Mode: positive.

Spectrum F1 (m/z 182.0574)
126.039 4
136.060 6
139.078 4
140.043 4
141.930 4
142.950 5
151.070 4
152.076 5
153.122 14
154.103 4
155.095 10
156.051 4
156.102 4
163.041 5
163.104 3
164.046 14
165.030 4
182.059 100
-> Precursor loses NH3 to 165.030, H2O to 164.046. tR 8.4 min.

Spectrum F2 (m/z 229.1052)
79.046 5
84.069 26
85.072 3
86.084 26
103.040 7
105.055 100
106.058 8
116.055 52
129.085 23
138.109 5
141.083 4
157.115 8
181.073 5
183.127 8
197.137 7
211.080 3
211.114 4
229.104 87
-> No annotation. tR 8.4 min.

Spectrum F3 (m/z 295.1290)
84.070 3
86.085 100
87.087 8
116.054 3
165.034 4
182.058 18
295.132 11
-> Tentative formulas, best first: C14H19N2O5+ (score 0.44, explains 66%). tR 8.4 min.

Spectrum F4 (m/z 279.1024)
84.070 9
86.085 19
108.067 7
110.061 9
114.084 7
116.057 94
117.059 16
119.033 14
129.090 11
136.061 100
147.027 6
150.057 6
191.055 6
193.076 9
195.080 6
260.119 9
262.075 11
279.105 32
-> Tentative formulas, best first: C10H19N2O5S+ (score 0.31, explains 85%). Precursor loses NH3 to 262.075. Low-mass fragments fit 110.061 C6H8NO+. tR 8.6 min.

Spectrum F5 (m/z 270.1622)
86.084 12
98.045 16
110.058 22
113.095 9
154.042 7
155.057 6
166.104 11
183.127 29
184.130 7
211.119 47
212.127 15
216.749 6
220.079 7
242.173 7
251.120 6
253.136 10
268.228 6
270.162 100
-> Precursor loses NH3 to 253.136. tR 8.6 min.

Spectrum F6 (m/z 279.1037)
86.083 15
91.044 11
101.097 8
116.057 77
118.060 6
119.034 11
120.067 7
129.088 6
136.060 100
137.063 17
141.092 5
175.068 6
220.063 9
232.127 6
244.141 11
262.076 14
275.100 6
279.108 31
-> Precursor loses NH3 to 262.076. Low-mass fragments fit 141.092 C8H13O2+, 101.097 C6H13O+. tR 8.7 min.

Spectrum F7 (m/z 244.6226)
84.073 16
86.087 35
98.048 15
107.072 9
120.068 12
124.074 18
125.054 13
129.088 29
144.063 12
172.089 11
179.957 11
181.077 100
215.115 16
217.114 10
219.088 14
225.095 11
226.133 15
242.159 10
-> Unassigned. tR 8.7 min.

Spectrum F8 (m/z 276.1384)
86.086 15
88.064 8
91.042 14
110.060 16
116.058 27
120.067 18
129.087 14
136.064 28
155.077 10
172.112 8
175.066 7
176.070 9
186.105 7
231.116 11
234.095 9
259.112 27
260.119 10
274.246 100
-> Precursor loses NH3 to 259.112, CH3NO to 231.116. tR 8.7 min.

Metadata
Source given for the study: Escherichia coli
Instrument: maXis 4G
Extract: solid-phase extraction, methanol eluate
Medium: tryptic soy broth
Material: culture supernatant
Project: AMG Bloom Attack
Keywords: bacteria, cultures, bloom
Accession: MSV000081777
